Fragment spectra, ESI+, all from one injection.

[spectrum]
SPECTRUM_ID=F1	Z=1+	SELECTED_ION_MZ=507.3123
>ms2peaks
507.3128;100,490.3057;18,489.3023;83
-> Tentative composition C23H48NaO10+. This ion alone may not settle the call. Estimated probability 0.70. Eluted at 664 s.
Peaks: 507.3128 C23H48NaO10+ (precursor); 489.3023 C23H46NaO9+ (loss of H2O)

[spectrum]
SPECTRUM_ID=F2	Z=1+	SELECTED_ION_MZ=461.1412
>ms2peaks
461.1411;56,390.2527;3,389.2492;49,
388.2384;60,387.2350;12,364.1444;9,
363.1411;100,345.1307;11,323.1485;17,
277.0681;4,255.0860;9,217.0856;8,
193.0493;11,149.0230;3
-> C21H26NaO10+; most likely C21H26O10 as [M+Na]+. No structure assigned. Estimated probability 0.87. Eluted at 727 s.
Peaks: 461.1411 C21H26NaO10+ (precursor); 363.1411 C17H24NaO7+ (loss of C4H2O3); 345.1307 C17H22NaO6+ (loss of C4H4O4); 323.1485 C17H23O6+ (loss of C4H3NaO4); 277.0681 C12H14NaO6+ (loss of C9H12O4); 255.0860 C12H15O6+; 217.0856 C13H13O3+; 193.0493 C10H9O4+

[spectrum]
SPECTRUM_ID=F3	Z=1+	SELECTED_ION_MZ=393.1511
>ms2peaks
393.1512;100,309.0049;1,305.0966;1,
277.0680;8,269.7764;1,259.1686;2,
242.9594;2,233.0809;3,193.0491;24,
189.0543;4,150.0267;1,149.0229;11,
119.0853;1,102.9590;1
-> C18H26NaO8+; most likely C18H26O8 as [M+Na]+. No structure assigned. Class: Benzene and substituted derivatives. A better scan would help confirm this. Estimated probability 0.87. Eluted at 607 s.
Peaks: 393.1512 C18H26NaO8+ (precursor); 277.0680 C12H14NaO6+ (loss of C6H12O2); 233.0809 C13H13O4+ (loss of C5H13NaO4); 193.0491 C10H9O4+; 189.0543 C11H9O3+; 149.0229 C8H5O3+

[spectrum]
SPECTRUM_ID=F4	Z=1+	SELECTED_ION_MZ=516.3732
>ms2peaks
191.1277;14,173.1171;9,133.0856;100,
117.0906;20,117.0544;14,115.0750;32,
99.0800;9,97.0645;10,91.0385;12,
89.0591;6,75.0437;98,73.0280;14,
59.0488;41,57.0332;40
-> C24H54NO10+; most likely C24H50O10 as [M+NH4]+. No structure assigned. Estimated probability 0.86. Eluted at 654 s.
Peaks: 191.1277 C9H19O4+; 173.1171 C9H17O3+; 133.0856 C6H13O3+; 117.0906 C6H13O2+; 117.0544 C5H9O3+; 115.0750 C6H11O2+; 99.0800 C6H11O+; 97.0645 C6H9O+; 91.0385 C3H7O3+; 89.0591 C4H9O2+; 75.0437 C3H7O2+; 73.0280 C3H5O2+; 59.0488 C3H7O+; 57.0332 C3H5O+

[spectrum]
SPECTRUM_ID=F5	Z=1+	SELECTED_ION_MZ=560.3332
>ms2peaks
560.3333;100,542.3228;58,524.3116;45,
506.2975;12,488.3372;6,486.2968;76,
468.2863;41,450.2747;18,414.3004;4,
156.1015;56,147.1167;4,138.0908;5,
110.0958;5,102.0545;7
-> Tentative formulas, best first: C28H51NO8P+ (score 0.82, explains 92%); C30H46N3O7+ (score 0.08, explains 98%). Top candidate: [M+H]+ of C28H50NO8P. If C28H51NO8P+: peaks explained: 542.3228 C28H49NO7P+, 524.3116 C28H47NO6P+, 486.2968 C25H45NO6P+, 468.2863 C25H43NO5P+, 450.2747 C25H41NO4P+, 414.3004 C26H40NO3+, 156.1015 C8H14NO2+, 147.1167 C11H15+, 138.0908 C8H12NO+, 110.0958 C7H12N+, 102.0545 C4H8NO2+. Neutral losses: H2O to 542.3228, 2 H2O to 524.3116. Eluted at 696 s.

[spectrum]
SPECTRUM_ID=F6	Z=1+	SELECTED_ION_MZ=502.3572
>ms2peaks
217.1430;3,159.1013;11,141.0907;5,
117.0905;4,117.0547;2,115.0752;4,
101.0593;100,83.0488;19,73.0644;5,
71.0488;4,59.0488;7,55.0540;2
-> Tentative composition C23H52NO10+. Estimated probability 0.72. Eluted at 668 s.
Peaks: 159.1013 C8H15O3+; 141.0907 C8H13O2+; 117.0905 C6H13O2+; 101.0593 C5H9O2+; 83.0488 C5H7O+; 73.0644 C4H9O+; 59.0488 C3H7O+

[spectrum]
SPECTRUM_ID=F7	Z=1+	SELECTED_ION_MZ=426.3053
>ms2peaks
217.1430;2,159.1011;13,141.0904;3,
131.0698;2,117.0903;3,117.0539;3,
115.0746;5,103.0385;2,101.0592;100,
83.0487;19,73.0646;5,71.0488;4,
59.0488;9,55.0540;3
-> C20H44NO8+; most likely C20H40O8 as [M+NH4]+. No structure assigned. Estimated probability 0.73. Eluted at 596 s.
Peaks: 159.1011 C8H15O3+; 115.0746 C6H11O2+; 101.0592 C5H9O2+; 83.0487 C5H7O+; 73.0646 C4H9O+; 71.0488 C4H7O+; 59.0488 C3H7O+

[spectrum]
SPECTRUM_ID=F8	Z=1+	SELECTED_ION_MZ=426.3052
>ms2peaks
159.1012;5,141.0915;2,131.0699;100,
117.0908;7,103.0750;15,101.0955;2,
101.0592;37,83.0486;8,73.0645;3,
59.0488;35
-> Tentative composition C20H44NO8+. Estimated probability 0.67. Eluted at 619 s.
Peaks: 159.1012 C8H15O3+; 131.0699 C6H11O3+; 117.0908 C6H13O2+; 103.0750 C5H11O2+; 101.0592 C5H9O2+; 83.0486 C5H7O+; 59.0488 C3H7O+

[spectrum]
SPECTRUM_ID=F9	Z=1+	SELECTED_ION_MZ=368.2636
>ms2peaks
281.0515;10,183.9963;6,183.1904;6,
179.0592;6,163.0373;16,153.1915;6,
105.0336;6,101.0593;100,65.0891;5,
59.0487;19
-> C17H38NO7+; most likely C17H34O7 as [M+NH4]+. No structure assigned. A better scan would help confirm this. Estimated probability 0.89. Eluted at 686 s.
Peaks: 105.0336 C7H5O+; 101.0593 C5H9O2+; 59.0487 C3H7O+

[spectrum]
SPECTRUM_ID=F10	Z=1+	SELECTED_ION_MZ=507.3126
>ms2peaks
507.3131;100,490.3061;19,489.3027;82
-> Tentative composition C23H48NaO10+. This ion alone may not settle the call. Estimated probability 0.70. Eluted at 673 s.
Peaks: 507.3131 C23H48NaO10+ (precursor); 489.3027 C23H46NaO9+ (loss of H2O)

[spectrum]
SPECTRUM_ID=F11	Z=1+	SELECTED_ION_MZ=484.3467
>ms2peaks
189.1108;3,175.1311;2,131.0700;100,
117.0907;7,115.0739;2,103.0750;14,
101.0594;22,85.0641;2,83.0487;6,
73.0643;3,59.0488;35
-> C23H50NO9+; most likely C23H46O9 as [M+NH4]+. No structure assigned. Estimated probability 0.90. Eluted at 704 s.
Peaks: 131.0700 C6H11O3+; 117.0907 C6H13O2+; 103.0750 C5H11O2+; 101.0594 C5H9O2+; 83.0487 C5H7O+; 59.0488 C3H7O+

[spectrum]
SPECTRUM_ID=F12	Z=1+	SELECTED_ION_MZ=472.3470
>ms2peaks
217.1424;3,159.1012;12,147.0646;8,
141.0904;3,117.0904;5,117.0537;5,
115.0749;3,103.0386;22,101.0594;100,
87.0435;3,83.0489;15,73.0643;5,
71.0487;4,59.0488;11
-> Tentative composition C22H50NO9+. Estimated probability 0.53. Eluted at 598 s.
Peaks: 159.1012 C8H15O3+; 147.0646 C6H11O4+; 117.0904 C6H13O2+; 117.0537 C5H9O3+; 103.0386 C4H7O3+; 101.0594 C5H9O2+; 83.0489 C5H7O+; 73.0643 C4H9O+; 71.0487 C4H7O+; 59.0488 C3H7O+

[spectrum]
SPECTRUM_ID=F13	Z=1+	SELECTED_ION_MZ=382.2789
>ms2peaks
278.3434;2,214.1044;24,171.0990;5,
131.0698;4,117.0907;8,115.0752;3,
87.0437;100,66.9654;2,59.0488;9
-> C18H40NO7+; most likely C18H36O7 as [M+NH4]+. No structure assigned. A better scan would help confirm this. Estimated probability 0.76. Eluted at 640 s.
Peaks: 131.0698 C6H11O3+; 117.0907 C6H13O2+; 87.0437 C4H7O2+; 59.0488 C3H7O+

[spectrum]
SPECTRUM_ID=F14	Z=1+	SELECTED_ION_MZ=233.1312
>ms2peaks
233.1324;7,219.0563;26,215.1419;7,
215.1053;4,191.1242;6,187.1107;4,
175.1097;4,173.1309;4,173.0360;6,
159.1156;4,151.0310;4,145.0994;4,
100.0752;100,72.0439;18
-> Small ions: 100.0752 C5H10NO+, 72.0439 C3H6NO+. Eluted at 664 s.

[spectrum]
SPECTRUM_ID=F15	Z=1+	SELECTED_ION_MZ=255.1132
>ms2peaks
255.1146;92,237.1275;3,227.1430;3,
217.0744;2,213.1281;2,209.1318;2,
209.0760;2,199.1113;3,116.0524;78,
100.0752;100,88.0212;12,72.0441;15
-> Tentatively diethylcarbamothioyl N,N-diethylcarbamate, CCN(CC)C(=O)OC(=S)N(CC)CC (C10H20N2O2S, [M+Na]+). Estimated probability 0.57. Eluted at 666 s.
Peaks: 255.1146 C10H20N2NaO2S+ (precursor); 116.0524 C5H10NS+ (loss of C5H10NNaO2); 100.0752 C5H10NO+ (loss of C5H10NNaOS); 88.0212 C3H6NS+ (loss of C7H14NNaO2); 72.0441 C3H6NO+ (loss of C7H14NNaOS)

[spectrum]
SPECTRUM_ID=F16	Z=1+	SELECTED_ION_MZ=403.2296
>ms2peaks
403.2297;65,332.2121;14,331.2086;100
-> C18H36NaO8+; most likely C18H36O8 as [M+Na]+. No structure assigned. Estimated probability 0.85. Eluted at 626 s.
Candidates for C18H36O8 [M+Na]+, with the chance of each: 0.30 CC(O)COC(C)COC(C)COC(C)COC(C)COCCC(=O)O; 0.12 CCC(C)COCCOCCOCCOCCOCCOCCC(=O)O; 0.03 CC(O)COC(C)COC(C)COC(C)COC(C)COC(C)C(=O)O (in silico); 0.55 not listed
Peaks: 403.2297 C18H36NaO8+ (precursor); 331.2086 C15H32NaO6+ (loss of C3H4O2)

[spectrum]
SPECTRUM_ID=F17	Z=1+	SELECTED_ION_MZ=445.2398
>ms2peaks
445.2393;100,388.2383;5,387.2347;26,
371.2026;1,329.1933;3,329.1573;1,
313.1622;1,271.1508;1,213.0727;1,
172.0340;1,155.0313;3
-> Tentative composition C20H38NaO9+. This ion alone may not settle the call. Estimated probability 0.63. Eluted at 660 s.
Peaks: 445.2393 C20H38NaO9+ (precursor); 387.2347 C18H36NaO7+ (loss of C2H2O2); 371.2026 C17H32NaO7+ (loss of C3H6O2); 329.1933 C15H30NaO6+ (loss of C5H8O3); 271.1508 C12H24NaO5+ (loss of C8H14O4); 155.0313 C5H8NaO4+

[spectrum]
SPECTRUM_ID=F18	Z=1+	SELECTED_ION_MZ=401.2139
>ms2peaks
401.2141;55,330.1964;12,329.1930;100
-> C18H34NaO8+; most likely C18H34O8 as [M+Na]+. No structure assigned. Estimated probability 0.85. Eluted at 628 s.
Peaks: 401.2141 C18H34NaO8+ (precursor); 329.1930 C15H30NaO6+ (loss of C3H4O2)

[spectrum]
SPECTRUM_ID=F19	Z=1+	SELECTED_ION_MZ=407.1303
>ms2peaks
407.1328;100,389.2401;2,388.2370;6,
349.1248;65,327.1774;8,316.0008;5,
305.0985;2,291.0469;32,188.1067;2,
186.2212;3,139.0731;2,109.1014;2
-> Tentative formulas, best first: C18H24NaO9+ (score 0.13, explains 48%). Eluted at 632 s.

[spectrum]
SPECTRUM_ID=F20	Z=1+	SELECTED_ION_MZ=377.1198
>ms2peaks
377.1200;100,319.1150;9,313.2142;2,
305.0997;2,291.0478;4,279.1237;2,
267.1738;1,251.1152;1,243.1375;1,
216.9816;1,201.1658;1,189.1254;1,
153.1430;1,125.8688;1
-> Tentative composition C17H22NaO8+. A better scan would help confirm this. Eluted at 670 s.

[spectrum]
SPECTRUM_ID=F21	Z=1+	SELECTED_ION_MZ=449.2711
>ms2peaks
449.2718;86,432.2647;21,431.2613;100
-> C20H42NaO9+; most likely C20H42O9 as [M+Na]+. No structure assigned. Class: Organooxygen compounds. This ion alone may not settle the call. Estimated probability 0.79. Eluted at 596 s.
Peaks: 449.2718 C20H42NaO9+ (precursor); 431.2613 C20H40NaO8+ (loss of H2O)

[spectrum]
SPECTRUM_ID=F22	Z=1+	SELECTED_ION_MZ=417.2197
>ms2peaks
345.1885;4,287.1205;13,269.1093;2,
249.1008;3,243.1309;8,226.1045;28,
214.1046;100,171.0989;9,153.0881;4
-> Tentative composition C17H34N2NaO8+. Estimated probability 0.61. Eluted at 635 s.
Peaks: 287.1205 C10H20N2NaO6+ (loss of C7H14O2); 243.1309 C9H20N2NaO4+ (loss of C8H14O4); 226.1045 C9H17NNaO4+ (loss of C8H17NO4); 214.1046 C8H17NNaO4+; 171.0989 C7H16NaO3+

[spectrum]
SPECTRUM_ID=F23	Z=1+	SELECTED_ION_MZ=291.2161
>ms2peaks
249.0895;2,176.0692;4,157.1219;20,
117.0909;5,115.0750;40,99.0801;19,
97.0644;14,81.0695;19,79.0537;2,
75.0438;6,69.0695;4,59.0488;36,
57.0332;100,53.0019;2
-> Tentatively C=CCOCC(C)OCC(C)OCC(C)OCC(C)O or a related isomer (C15H30O5, [M+H]+). Estimated probability 0.51. Eluted at 708 s.
Candidates for C15H30O5 [M+H]+, with the chance of each: 0.40 C=CCOCC(C)OCC(C)OCC(C)OCC(C)O; 0.18 2-[2-[2-(2-prop-2-enoxypropoxy)propoxy]propoxy]propan-1-ol, C=CCOC(C)COC(C)COC(C)COC(C)CO; 0.42 not listed
Peaks: 157.1219 C9H17O2+ (loss of C6H14O3); 117.0909 C6H13O2+ (loss of C9H18O3); 115.0750 C6H11O2+ (loss of C9H20O3); 99.0801 C6H11O+ (loss of C9H20O4); 97.0644 C6H9O+ (loss of C9H22O4); 81.0695 C6H9+; 75.0438 C3H7O2+; 59.0488 C3H7O+; 57.0332 C3H5O+

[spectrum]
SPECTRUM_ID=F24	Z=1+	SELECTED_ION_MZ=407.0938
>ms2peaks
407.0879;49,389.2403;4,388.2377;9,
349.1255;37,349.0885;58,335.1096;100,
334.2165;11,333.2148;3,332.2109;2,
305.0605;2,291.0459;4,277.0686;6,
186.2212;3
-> Tentative composition C17H20NaO10+. Estimated probability 0.50. Eluted at 622 s.
Peaks: 349.0885 C15H18NaO8+ (loss of C2H2O2); 335.1096 C15H20NaO7+ (loss of C2O3); 291.0459 C12H12NaO7+ (loss of C5H8O3)

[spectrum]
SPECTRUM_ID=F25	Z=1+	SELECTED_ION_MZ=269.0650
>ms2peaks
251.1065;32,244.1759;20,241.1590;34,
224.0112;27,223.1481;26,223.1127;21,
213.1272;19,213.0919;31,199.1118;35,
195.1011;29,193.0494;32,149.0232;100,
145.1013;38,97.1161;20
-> Tentative composition C12H13O7+. A better scan would help confirm this. Eluted at 670 s.

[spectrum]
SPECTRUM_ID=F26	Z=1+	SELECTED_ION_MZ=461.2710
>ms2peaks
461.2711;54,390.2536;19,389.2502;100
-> C21H42NaO9+; most likely C21H42O9 as [M+Na]+. No structure assigned. Estimated probability 0.78. Eluted at 704 s.
Candidates for C21H42O9 [M+Na]+, with the chance of each: 0.24 CC(O)COC(C)COC(C)COC(C)COC(C)COC(C)COCCC(=O)O; 0.11 CC(O)COC(C)COC(C)COC(C)COC(C)COC(C)COC(C)C(=O)O (in silico); 0.65 not listed
Peaks: 461.2711 C21H42NaO9+ (precursor); 389.2502 C18H38NaO7+ (loss of C3H4O2)

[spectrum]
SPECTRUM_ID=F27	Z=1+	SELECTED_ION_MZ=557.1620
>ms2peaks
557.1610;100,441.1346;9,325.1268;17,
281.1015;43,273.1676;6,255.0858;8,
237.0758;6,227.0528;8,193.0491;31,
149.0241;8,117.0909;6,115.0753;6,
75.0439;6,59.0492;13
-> Tentative composition C26H30NaO12+. Estimated probability 0.53. Eluted at 717 s.
Peaks: 557.1610 C26H30NaO12+ (precursor); 441.1346 C18H26NaO11+ (loss of C8H4O); 325.1268 C16H21O7+; 281.1015 C14H17O6+; 255.0858 C12H15O6+; 237.0758 C12H13O5+; 227.0528 C8H12NaO6+; 193.0491 C10H9O4+; 117.0909 C6H13O2+; 115.0753 C6H11O2+; 75.0439 C3H7O2+; 59.0492 C3H7O+

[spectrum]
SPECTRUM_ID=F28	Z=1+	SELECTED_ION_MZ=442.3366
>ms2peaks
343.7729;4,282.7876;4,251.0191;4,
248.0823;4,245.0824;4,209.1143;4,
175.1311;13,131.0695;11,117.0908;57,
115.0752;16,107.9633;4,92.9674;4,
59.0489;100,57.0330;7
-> Likely PPG (7), CC(O)COC(C)COC(C)COC(C)COC(C)COC(C)COC(C)CO (C21H44O8, [M+NH4]+). Class: Organooxygen compounds. Estimated probability 0.83. Eluted at 678 s.
Candidates for C21H44O8 [M+NH4]+, with the chance of each: 0.83 PPG (7), CC(O)COC(C)COC(C)COC(C)COC(C)COC(C)COC(C)CO; 0.03 CC(O)COCC(C)OCC(C)OCC(C)OCC(C)OCC(C)OCC(C)O; 0.14 not listed
Peaks: 131.0695 C6H11O3+; 117.0908 C6H13O2+; 115.0752 C6H11O2+; 59.0489 C3H7O+; 57.0330 C3H5O+

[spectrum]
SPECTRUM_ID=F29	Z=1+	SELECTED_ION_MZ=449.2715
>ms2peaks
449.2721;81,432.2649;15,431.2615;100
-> C20H42NaO9+; most likely C20H42O9 as [M+Na]+. No structure assigned. Class: Organooxygen compounds. This ion alone may not settle the call. Estimated probability 0.79. Eluted at 604 s.
Peaks: 449.2721 C20H42NaO9+ (precursor); 431.2615 C20H40NaO8+ (loss of H2O)

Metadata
Source given for the study: environmental samples
Acquired on: Q Exactive
Preparation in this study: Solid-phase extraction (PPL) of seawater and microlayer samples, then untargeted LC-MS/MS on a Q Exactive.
Setting: seaspray mesocosm
Extract: solid-phase extraction (PPL)
Material: filter
Project: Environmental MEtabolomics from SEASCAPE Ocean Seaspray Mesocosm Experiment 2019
